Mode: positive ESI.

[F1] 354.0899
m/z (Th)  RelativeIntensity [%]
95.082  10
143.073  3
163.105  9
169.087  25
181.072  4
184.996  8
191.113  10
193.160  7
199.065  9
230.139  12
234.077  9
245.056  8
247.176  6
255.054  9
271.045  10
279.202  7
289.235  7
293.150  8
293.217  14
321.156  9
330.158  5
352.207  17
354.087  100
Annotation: Best ion formula, uncertain: C18H16N3O3S+. Retention 259 s.

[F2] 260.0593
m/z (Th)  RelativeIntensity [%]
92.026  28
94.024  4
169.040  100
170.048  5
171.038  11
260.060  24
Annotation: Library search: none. Tentative formulas, best first: C12H16Cl2NO+ (score 0.22, explains 50%). Retention 211 s.

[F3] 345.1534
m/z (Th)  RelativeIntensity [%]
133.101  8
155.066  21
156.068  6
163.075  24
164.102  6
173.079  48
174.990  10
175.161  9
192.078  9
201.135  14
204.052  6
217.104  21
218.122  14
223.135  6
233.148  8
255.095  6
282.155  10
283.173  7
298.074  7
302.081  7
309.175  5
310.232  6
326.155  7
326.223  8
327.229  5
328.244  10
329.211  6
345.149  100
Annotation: Possibly a dimer of the ion at 173.079. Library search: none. No confident formula. Mass differences fit HCl to 309.175. By mass alone: 133.101 C10H13+. Retention 244 s.

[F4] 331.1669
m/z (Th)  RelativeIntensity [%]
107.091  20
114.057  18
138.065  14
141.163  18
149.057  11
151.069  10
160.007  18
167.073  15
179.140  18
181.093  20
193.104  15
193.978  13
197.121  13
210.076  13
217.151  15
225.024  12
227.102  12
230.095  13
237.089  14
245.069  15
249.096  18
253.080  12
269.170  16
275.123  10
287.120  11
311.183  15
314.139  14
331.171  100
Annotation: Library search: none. No confident formula. Mass differences fit NH3 to 314.139. By mass alone: 141.163 C10H21+. Retention 185 s.

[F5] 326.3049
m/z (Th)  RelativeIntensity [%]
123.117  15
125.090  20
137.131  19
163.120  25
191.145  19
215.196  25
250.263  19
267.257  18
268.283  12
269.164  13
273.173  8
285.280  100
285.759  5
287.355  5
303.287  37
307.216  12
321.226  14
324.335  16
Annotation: The ion is C20H40NO2+. Much of the strong signal is not assigned to this ion. Retention 495 s.

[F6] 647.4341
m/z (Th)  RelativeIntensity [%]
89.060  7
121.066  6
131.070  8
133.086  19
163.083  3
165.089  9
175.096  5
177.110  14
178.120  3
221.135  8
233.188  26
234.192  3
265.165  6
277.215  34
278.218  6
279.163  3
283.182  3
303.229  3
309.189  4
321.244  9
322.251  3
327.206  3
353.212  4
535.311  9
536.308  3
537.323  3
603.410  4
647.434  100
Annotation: Tentatively Oxtoxynol-10, CC(C)(C)CC(C)(C)c1ccc(OCCOCCOCCOCCOCCOCCOCCOCCOCCOCCO)cc1 or a related isomer (C34H62O11, [M+H]+). (p = 0.52). Retention 364 s.
Peaks:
- 89.060 C4H9O2+
- 121.066 C8H9O+
- 131.070 C6H11O3+
- 133.086 C6H13O3+
- 165.089 C10H13O2+
- 175.096 C8H15O4+
- 233.188 C16H25O+
- 265.165 C12H25O6+
- 277.215 C18H29O2+
- 303.229 C20H31O2+
- 309.189 C14H29O7+
- 321.244 C20H33O3+
- 353.212 C23H29O3+
- 535.311 C26H47O11+
- 537.323 C26H49O11+
- 603.410 C32H59O10+ loss of C2H4O
- 647.434 precursor
Candidates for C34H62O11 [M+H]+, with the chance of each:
- Oxtoxynol-10, CC(C)(C)CC(C)(C)c1ccc(OCCOCCOCCOCCOCCOCCOCCOCCOCCOCCO)cc1 (36%)
- CCCCCC(C)(C)c1ccc(OCCOCCOCCOCCOCCOCCOCCOCCOCCOCCO)cc1 (6%)
- CCCCCCCCc1ccc(OCCOCCOCCOCCOCCOCCOCCOCCOCCOCCO)cc1 (3%)
- other (55%)

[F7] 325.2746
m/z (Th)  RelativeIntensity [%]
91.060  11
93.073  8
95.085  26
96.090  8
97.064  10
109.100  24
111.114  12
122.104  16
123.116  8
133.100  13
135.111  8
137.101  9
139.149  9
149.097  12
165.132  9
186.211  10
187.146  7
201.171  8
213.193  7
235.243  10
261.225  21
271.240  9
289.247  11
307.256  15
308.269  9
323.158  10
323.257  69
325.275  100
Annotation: Best ion formula, uncertain: C20H37O3+. Retention 429 s.

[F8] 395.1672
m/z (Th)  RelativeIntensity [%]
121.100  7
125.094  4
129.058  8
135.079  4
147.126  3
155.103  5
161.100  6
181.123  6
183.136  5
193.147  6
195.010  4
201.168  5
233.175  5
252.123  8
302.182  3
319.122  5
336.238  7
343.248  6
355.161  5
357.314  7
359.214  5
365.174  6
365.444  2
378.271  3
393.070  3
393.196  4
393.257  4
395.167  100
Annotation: The ion is C18H28NaO8+. Another ion of the same compound would help confirm this. Retention 278 s.

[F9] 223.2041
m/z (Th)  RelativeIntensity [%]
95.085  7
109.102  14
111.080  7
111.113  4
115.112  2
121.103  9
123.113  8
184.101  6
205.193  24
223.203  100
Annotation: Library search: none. No confident formula. Mass differences fit H2O to 205.193. By mass alone: 115.112 C7H15O+. Retention 387 s.

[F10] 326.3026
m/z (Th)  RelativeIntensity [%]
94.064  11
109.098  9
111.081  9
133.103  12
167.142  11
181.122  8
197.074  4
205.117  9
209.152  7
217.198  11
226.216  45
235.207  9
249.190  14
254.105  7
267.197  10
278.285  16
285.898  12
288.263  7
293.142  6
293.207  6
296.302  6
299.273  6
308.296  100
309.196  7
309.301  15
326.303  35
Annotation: Best ion formula, uncertain: C20H40NO2+. (p = 0.87). Retention 329 s.
Peaks:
- 94.064 C6H8N+
- 111.081 C7H11O+
- 167.142 C11H19O+
- 226.216 C14H28NO+
- 278.285 C19H36N+ loss of CH4O2
- 308.296 C20H38NO+ loss of H2O
- 326.303 precursor

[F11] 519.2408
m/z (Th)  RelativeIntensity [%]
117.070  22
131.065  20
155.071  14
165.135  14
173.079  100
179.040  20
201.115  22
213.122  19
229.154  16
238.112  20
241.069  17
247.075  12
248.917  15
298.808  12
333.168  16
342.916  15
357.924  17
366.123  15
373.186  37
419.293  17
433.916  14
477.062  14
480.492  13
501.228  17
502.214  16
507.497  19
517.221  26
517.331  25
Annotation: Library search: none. Tentative formulas, best first: C27H34F3N4OS+ (score 0.78, explains 77%); C26H33F2N4O5+ (score 0.15, explains 77%). Top candidate: [M+H]+ of C27H33F3N4OS. Under C27H34F3N4OS+: fragments: 502.214 C27H31F3N3OS+, 501.228 C27H32F3N4S+, 366.123 C18H19F3N3S+, 247.075 C12H14F3S+, 229.154 C9H20F3N2O+, 173.079 C9H14FS+, 155.071 C6H8FN4+, 131.065 C7H9F2+. Mass differences fit NH3 to 502.214, H2O to 501.228. Retention 262 s.

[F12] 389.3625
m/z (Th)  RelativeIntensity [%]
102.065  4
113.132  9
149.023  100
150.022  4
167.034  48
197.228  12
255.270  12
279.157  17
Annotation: Best ion formula, uncertain: C23H49O4+. Retention 505 s.

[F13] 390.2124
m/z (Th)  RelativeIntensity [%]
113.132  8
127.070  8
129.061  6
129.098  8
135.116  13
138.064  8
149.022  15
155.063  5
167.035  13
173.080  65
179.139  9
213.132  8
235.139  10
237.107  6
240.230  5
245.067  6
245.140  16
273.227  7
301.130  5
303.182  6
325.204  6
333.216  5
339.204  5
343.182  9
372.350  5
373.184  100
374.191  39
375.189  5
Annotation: Best ion formula, uncertain: C19H28N5O4+. (p = 0.60). Retention 276 s.
Peaks:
- 113.132 C8H17+
- 135.116 C10H15+
- 179.139 C7H19N2O3+
- 235.139 C8H19N4O4+
- 245.067 C11H9N4O3+
- 245.140 C13H17N4O+
- 301.130 C15H17N4O3+ loss of C4H11NO
- 303.182 C16H23N4O2+ loss of C3H5NO2
- 373.184 C19H25N4O4+ loss of NH3

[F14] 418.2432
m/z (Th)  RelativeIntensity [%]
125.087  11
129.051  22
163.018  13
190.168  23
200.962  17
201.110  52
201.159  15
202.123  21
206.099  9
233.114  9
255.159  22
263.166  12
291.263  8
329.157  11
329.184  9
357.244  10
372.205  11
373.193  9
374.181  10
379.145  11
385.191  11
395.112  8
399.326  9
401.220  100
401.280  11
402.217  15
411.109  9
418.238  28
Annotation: The ion is C20H36NO8+. Another ion of the same compound would help confirm this. Retention 304 s.

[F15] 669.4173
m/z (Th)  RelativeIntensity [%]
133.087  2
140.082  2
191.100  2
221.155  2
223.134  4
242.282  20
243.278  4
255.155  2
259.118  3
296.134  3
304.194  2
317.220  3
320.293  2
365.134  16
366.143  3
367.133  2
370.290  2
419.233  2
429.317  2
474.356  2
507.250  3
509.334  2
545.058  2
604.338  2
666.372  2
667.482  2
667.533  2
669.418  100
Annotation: The ion is C34H62NaO11+. Another ion of the same compound would help confirm this. Retention 366 s.

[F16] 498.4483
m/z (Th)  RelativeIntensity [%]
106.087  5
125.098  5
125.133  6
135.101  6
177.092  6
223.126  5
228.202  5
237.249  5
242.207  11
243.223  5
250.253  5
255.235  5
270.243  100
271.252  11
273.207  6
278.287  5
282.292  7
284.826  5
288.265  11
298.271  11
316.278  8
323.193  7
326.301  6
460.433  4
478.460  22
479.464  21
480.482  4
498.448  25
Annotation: The ion is C30H60NO4+. This scan alone may not settle the call. (p = 0.91). Retention 547 s.
Peaks:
- 106.087 C4H12NO2+
- 125.133 C9H17+
- 135.101 C6H15O3+
- 250.253 C17H32N+
- 270.243 C16H32NO2+
- 273.207 C15H29O4+
- 460.433 C27H58NO4+ loss of C3H2
- 498.448 precursor

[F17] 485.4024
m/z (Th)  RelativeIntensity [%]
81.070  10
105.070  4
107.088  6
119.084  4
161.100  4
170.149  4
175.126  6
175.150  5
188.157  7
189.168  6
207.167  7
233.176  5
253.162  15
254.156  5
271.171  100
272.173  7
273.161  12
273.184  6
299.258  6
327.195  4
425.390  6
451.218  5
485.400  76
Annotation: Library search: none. Tentative formulas, best first: C29H57O3S+ (score 0.14, explains 45%). By mass alone: 81.070 C6H9+. Retention 548 s.

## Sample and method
Organism: Homo sapiens
Acquired on: maXis
Preparation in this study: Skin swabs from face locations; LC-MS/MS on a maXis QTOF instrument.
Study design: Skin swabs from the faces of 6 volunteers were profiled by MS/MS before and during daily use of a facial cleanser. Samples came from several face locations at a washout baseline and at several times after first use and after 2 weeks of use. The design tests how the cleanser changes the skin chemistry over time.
This injection: material: facial skin swab; time: day 14, 88 hours after use; treatment: Colgate facial cleanser
Title: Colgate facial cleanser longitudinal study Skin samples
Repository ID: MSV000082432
